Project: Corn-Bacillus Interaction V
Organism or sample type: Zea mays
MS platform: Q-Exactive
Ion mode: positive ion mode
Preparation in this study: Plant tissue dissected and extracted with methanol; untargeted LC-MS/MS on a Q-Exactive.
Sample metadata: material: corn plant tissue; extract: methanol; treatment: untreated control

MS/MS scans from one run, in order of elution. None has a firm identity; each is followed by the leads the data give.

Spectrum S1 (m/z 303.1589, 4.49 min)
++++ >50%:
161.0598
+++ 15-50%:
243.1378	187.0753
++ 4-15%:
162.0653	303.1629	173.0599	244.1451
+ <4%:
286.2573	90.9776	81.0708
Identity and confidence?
C18H23O4+; most likely C18H22O4 as [M+H]+. No structure assigned. (p = 0.74).
Ranked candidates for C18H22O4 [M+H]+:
- COC(=O)C1(C)CCCC2(C)c3ccc(O)cc3C(=O)CC12 10%
- COC(=O)C1(C)CCCC2(C)c3cc(O)c(O)cc3C=CC12 8%
- COC(=O)C1(C)CCCC2(C)c3cc(O)ccc3C(=O)CC12 (in silico) 3%
- not listed 79%
Peak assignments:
- 161.0598: C10H9O2+
- 173.0599: C11H9O2+
- 187.0753: C12H11O2+
- 243.1378: C16H19O2+ loss of C2H4O2

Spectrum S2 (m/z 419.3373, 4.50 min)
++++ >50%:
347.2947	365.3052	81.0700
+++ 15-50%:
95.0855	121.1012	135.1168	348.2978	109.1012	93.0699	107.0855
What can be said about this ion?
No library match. Formula candidates: C23H47O6+ (90% of fragment height). Precursor loses 3 H2O to 365.3052. Fragments with one fitting formula: 135.1168 C10H15+, 121.1012 C9H13+, 109.1012 C8H13+, 107.0855 C8H11+, 95.0855 C7H11+, 93.0699 C7H9+, 81.0700 C6H9+.

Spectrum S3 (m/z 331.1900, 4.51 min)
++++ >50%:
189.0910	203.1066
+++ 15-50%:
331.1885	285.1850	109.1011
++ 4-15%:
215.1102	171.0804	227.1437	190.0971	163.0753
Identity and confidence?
C20H27O4+; most likely C20H26O4 as [M+H]+. No structure assigned. (p = 0.84).
Ranked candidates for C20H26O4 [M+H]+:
- 15-Hydroxy-7-oxodehydroabietic acid, CC(C)(O)c1ccc2c(c1)C(=O)CC1C(C)(C(=O)O)CCCC21C 16%
- CC(C(=O)O)c1ccc2c(c1)CCC1C(C)(C(=O)O)CCCC21C 4%
- not listed 80%
Peak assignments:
- 109.1011: C8H13+
- 163.0753: C10H11O2+
- 171.0804: C12H11O+
- 189.0910: C12H13O2+
- 203.1066: C13H15O2+
- 227.1437: C16H19O+
- 285.1850: C19H25O2+ loss of CH2O2
- 331.1885: C20H27O4+ precursor

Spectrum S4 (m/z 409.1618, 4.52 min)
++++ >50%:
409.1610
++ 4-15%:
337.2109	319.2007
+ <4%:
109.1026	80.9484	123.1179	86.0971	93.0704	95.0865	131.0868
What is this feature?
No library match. No formula scored well. Fragments with one fitting formula: 131.0868 C10H11+, 123.1179 C9H15+, 95.0865 C7H11+, 93.0704 C7H9+, 86.0971 C5H12N+. Possible markers: 86.0971 (leucine or isoleucine immonium).

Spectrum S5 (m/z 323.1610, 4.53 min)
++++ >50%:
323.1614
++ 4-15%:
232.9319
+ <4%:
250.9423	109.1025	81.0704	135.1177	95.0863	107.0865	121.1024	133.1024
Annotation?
C19H24NaO3+; most likely C19H24O3 as [M+Na]+. No structure assigned. Another ion of the same compound would help confirm this. (p = 0.80).
Peak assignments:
- 81.0704: C6H9+
- 95.0863: C7H11+
- 107.0865: C8H11+
- 121.1024: C9H13+
- 133.1024: C10H13+
- 135.1177: C10H15+
- 323.1614: C19H24NaO3+ precursor

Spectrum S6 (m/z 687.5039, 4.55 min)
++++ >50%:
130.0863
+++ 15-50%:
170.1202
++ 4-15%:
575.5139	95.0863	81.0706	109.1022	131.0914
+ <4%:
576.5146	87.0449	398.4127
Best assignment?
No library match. No formula scored well. Fragments with one fitting formula: 95.0863 C7H11+, 81.0706 C6H9+.

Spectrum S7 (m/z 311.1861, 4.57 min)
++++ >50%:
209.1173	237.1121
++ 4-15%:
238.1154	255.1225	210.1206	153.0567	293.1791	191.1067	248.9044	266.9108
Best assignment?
C17H27O5+; most likely C17H26O5 as [M+H]+. No structure assigned. (p = 0.87).
Peak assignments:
- 191.1067: C12H15O2+
- 209.1173: C12H17O3+
- 237.1121: C13H17O4+ loss of C4H10O
- 255.1225: C13H19O5+ loss of C4H8

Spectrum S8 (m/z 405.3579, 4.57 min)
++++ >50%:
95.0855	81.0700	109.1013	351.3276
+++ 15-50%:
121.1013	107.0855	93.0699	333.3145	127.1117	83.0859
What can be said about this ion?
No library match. Formula candidates: C23H49O5+ (76% of fragment height). Precursor loses 3 H2O to 351.3276. Fragments with one fitting formula: 121.1013 C9H13+, 109.1013 C8H13+, 107.0855 C8H11+, 95.0855 C7H11+, 93.0699 C7H9+, 83.0859 C6H11+, 81.0700 C6H9+.
